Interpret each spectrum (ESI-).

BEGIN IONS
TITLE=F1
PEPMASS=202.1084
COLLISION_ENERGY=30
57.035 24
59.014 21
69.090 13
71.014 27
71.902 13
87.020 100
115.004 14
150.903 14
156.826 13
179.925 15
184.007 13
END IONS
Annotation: Ion formula probably C9H16NO4-. The spectrum may be mixed. tR 292 s.

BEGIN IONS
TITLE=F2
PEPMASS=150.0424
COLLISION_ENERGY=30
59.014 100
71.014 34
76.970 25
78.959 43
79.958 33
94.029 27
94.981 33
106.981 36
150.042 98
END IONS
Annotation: Ion formula probably C5H4N5O-. This scan alone may not settle the call. Some main peaks are unassigned, so the spectrum may be mixed. The spectrum may be mixed. tR 293 s.

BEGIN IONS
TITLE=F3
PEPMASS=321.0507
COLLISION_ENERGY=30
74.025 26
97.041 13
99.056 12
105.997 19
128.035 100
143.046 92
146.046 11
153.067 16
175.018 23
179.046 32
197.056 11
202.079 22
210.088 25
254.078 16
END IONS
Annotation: Fragments with one fitting formula: 153.067 C7H9N2O2-, 146.046 C5H8NO4-, 143.046 C5H7N2O3-, 128.035 C5H6NO3-, 99.056 C4H7N2O-, 97.041 C4H5N2O-, 74.025 C2H4NO2-. The spectrum may be mixed. tR 295 s.

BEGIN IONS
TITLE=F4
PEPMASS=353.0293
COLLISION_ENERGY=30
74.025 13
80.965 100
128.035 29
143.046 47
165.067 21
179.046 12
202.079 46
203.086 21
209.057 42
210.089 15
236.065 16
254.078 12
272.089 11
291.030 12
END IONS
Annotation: Fragments with one fitting formula: 143.046 C5H7N2O3-, 128.035 C5H6NO3-, 74.025 C2H4NO2-. The spectrum may be mixed. tR 296 s.

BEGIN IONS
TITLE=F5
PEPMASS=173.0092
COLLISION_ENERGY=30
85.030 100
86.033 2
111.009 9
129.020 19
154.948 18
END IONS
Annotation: Likely Aconitic acid, O=C(O)C=C(CC(=O)O)C(=O)O (C6H6O6, [M-H]-). Estimated probability 0.87. tR 301 s.
Structure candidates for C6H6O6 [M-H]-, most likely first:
- Aconitic acid, O=C(O)C=C(CC(=O)O)C(=O)O 87%
- none of these 13%
Peak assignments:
- 85.030 = C4H5O2-
- 111.009 = C5H3O3-
- 129.020 = C5H5O4-

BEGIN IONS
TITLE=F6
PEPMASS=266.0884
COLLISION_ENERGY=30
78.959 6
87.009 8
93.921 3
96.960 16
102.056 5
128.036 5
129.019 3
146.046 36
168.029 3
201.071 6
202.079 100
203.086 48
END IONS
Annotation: Ion formula probably C10H12N5O4-. Some main peaks are unassigned, so the spectrum may be mixed. tR 302 s.

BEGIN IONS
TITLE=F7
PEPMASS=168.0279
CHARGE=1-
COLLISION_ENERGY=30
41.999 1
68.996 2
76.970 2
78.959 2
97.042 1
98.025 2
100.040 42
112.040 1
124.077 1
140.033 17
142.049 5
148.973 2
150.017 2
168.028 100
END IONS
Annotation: Reads as salt cluster ion (C5H7NO4Na-). Estimated probability 0.97. tR 302 s.

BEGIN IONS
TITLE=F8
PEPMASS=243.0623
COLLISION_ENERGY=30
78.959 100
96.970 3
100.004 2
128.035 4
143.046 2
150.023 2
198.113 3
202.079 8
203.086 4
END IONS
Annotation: Ion formula C9H11N2O6-; adduct and structure open. This scan alone may not settle the call. Some main peaks are unassigned, so the spectrum may be mixed. The spectrum may be mixed. tR 302 s.

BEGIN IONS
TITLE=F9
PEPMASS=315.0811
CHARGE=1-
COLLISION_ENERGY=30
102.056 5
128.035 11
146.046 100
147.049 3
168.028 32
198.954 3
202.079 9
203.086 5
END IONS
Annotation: Fragments with one fitting formula: 146.046 C5H8NO4-, 128.035 C5H6NO3-, 102.056 C4H8NO2-. tR 302 s.

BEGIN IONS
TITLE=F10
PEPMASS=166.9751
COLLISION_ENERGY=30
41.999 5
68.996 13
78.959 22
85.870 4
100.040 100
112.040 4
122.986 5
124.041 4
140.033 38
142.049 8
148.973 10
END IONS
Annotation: Ion C3H4O6P-, likely [M-H]- of C3H5O6P; structure open. Some main peaks are unassigned, so the spectrum may be mixed. The spectrum may be mixed. tR 303 s.

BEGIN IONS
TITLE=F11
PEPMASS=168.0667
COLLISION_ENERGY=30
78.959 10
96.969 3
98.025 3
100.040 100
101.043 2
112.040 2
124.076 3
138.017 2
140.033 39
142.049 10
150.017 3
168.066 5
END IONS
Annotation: Ion formula probably C8H10NO3-. Estimated probability 0.78. The spectrum may be mixed. tR 303 s.
Peak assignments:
- 100.040 = C4H6NO2-
- 168.066 = C8H10NO3- (precursor)

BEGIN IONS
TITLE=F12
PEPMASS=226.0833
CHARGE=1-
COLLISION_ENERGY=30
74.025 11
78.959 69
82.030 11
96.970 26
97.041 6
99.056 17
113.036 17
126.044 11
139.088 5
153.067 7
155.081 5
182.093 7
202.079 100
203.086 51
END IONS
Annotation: Ion formula probably C9H12N3O4-. Some main peaks are unassigned, so the spectrum may be mixed. tR 304 s.

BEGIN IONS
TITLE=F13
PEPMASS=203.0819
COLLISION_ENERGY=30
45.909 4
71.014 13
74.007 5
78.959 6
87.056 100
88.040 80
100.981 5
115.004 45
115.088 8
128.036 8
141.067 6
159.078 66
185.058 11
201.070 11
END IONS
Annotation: Fragments with one fitting formula: 128.036 C5H6NO3-, 88.040 C3H6NO2-, 87.056 C3H7N2O-, 71.014 C3H3O2-. The spectrum may be mixed. tR 305 s.

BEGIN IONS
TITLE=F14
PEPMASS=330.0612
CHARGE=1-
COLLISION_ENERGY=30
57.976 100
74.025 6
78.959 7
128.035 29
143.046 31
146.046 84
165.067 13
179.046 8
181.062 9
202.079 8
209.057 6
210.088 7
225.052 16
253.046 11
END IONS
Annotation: Fragments with one fitting formula: 146.046 C5H8NO4-, 143.046 C5H7N2O3-, 128.035 C5H6NO3-, 74.025 C2H4NO2-. Formula candidates: C8H16N3O9S- (score 0.49, explains 66%). The spectrum may be mixed. tR 305 s.

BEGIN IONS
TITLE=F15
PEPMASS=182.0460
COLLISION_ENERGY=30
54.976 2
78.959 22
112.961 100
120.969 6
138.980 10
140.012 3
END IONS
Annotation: Ion formula probably C8H8NO4-. This ion alone may not settle the call. Some main peaks are unassigned, so the spectrum may be mixed. The spectrum may be mixed. tR 305 s.

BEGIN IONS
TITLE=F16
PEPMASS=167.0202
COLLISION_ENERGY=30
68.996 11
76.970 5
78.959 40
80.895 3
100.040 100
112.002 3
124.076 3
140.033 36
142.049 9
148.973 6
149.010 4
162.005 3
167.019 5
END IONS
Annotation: Reads as inorganic or metal-containing ion. This scan alone may not settle the call. Estimated probability 0.78. The spectrum may be mixed. tR 305 s.

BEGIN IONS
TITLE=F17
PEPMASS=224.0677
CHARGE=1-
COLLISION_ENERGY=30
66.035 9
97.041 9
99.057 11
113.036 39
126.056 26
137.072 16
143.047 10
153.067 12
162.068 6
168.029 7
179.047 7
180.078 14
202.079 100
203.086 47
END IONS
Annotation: Ion formula probably C9H10N3O4-. tR 305 s.

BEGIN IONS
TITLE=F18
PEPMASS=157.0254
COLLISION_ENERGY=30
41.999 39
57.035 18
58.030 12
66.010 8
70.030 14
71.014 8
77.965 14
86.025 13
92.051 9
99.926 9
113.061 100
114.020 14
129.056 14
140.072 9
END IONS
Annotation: Ion formula probably C5H5N2O4-. The spectrum may be mixed. tR 306 s.

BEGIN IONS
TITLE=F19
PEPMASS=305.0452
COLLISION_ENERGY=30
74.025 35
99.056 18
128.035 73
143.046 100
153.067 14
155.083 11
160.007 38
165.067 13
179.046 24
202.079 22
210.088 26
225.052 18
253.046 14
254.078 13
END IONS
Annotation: Formula candidates: C10H13N2O7S- (score 0.65, explains 75%). Under C10H13N2O7S-: main product ions: 253.046 C10H9N2O6-, 225.052 C9H9N2O5-, 179.046 C8H7N2O3-, 165.067 C8H9N2O2-, 160.007 C5H6NO3S-, 155.083 C7H11N2O2-, 153.067 C7H9N2O2-, 143.046 C5H7N2O3-, 128.035 C5H6NO3-, 99.056 C4H7N2O-, 74.025 C2H4NO2-. tR 306 s.

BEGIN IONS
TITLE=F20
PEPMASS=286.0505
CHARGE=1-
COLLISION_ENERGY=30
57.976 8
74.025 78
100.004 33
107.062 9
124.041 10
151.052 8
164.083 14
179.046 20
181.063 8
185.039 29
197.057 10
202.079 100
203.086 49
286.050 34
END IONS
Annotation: Fragments with one fitting formula: 107.062 C6H7N2-, 100.004 C3H2NO3-, 74.025 C2H4NO2-. tR 306 s.

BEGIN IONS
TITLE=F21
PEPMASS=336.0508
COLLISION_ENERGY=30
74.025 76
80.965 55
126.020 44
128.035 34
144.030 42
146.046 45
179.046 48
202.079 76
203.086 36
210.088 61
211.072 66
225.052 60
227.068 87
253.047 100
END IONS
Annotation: Formula candidates: C10H14N3O8S- (score 0.76, explains 89%). The first would be C10H15N3O8S as [M-H]-. Under C10H14N3O8S-: peaks explained: 253.047 C10H9N2O6-, 227.068 C9H11N2O5-, 225.052 C9H9N2O5-, 211.072 C9H11N2O4-, 210.088 C9H12N3O3-, 179.046 C8H7N2O3-, 146.046 C5H8NO4-, 144.030 C5H6NO4-, 128.035 C5H6NO3-, 126.020 C5H4NO3-, 80.965 HO3S-, 74.025 C2H4NO2-. tR 306 s.

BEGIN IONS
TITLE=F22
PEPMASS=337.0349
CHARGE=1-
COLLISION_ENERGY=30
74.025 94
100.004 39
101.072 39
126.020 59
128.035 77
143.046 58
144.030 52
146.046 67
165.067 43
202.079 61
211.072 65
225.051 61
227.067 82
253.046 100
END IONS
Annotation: Formula candidates: C10H13N2O9S- (score 0.75, explains 91%). The first would be C10H14N2O9S as [M-H]-. Under C10H13N2O9S-: peaks explained: 253.046 C10H9N2O6-, 227.067 C9H11N2O5-, 225.051 C9H9N2O5-, 211.072 C9H11N2O4-, 165.067 C8H9N2O2-, 146.046 C5H8NO4-, 144.030 C5H6NO4-, 143.046 C5H7N2O3-, 128.035 C5H6NO3-, 126.020 C5H4NO3-, 101.072 C4H9N2O-, 100.004 C3H2NO3-, 74.025 C2H4NO2-. tR 306 s.

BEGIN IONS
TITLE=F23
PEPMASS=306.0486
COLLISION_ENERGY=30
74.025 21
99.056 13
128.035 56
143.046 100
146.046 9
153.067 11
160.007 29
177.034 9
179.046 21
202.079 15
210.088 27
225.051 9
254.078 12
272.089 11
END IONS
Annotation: Likely 2'-deoxycytidine 5'-monophosphate, Nc1ccn(C2CC(O)C(COP(=O)(O)O)O2)c(=O)n1 or a close isomer (C9H14N3O7P, [M-H]-). Estimated probability 0.83. The spectrum may be mixed. tR 307 s.
Structure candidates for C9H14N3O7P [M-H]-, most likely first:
- 2'-deoxycytidine 5'-monophosphate, Nc1ccn(C2CC(O)C(COP(=O)(O)O)O2)c(=O)n1 32%
- Nc1ccn(C2CC(O)(P(=O)(O)O)C(CO)O2)c(=O)n1 4%
- Nc1nc(=O)ccn1C1CC(O)C(COP(=O)(O)O)O1 3%
- 2'-Deoxycytidine-3'-monophosphate, Nc1ccn(C2CC(OP(=O)(O)O)C(CO)O2)c(=O)n1 3%
- Nc1ccn(C2CC(O)C(C(O)P(=O)(O)O)O2)c(=O)n1 3%
- none of these 55%
Peak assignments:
- 74.025 = C2H4NO2-
- 99.056 = C4H7N2O-
- 128.035 = C5H6NO3-
- 143.046 = C5H7N2O3-
- 146.046 = C5H8NO4-
- 153.067 = C7H9N2O2-
- 179.046 = C8H7N2O3-
- 210.088 = C9H12N3O3-

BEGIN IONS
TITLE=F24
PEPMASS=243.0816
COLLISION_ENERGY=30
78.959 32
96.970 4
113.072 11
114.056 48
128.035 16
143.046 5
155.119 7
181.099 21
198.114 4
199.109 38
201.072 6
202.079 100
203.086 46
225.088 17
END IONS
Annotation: Ion formula probably C9H12N3O5-. What was isolated is the M+1 isotope of that ion. The spectrum may be mixed. tR 307 s.

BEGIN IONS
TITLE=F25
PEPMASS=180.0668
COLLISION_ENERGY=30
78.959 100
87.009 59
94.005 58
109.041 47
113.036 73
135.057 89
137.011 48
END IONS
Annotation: Ion formula probably C9H10NO3-. Some main peaks are unassigned, so the spectrum may be mixed. tR 307 s.

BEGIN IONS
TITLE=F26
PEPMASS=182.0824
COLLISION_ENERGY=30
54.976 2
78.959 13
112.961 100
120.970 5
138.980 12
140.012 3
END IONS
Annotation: Ion formula C9H12NO3-; adduct and structure open. This ion alone may not settle the call. Some main peaks are unassigned, so the spectrum may be mixed. The spectrum may be mixed. tR 307 s.

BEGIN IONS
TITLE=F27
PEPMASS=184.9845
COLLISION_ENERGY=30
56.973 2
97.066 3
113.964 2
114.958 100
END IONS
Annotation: Reads as inorganic or metal-containing ion. Estimated probability 0.80. tR 308 s.

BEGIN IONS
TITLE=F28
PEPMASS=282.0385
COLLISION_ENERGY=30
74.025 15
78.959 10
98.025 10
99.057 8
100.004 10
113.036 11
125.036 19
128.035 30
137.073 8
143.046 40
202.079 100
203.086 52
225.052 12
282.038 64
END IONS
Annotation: Neutral losses: C8H13NO5 to 78.959. Fragments with one fitting formula: 143.046 C5H7N2O3-, 128.035 C5H6NO3-, 125.036 C5H5N2O2-, 113.036 C4H5N2O2-, 100.004 C3H2NO3-, 98.025 C4H4NO2-, 74.025 C2H4NO2-. tR 309 s.

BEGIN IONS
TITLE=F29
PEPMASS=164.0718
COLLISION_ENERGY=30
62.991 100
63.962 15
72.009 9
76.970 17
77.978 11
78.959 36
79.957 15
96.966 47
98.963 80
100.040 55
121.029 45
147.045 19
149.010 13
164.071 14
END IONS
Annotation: Ion formula probably C9H10NO2-. This spectrum alone may not be enough to confirm it. The spectrum may be mixed. tR 310 s.

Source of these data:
Mass spectrometer: Thermo Orbitrap Exploris 120
Preparation in this study: Cells scraped in cold 80% methanol, sonicated, dried under nitrogen, reconstituted; HILIC (BEH Amide) negative-mode Orbitrap Exploris 120, m/z 70-1050, MS2 HCD; pooled QC injected every 10 runs.
Run type: pooled QC
Run details: chromatography: HILIC; ACQUITY UPLC BEH Amide (150 x 2.1 mm, 1.7 μm); material: Tumor cells
Data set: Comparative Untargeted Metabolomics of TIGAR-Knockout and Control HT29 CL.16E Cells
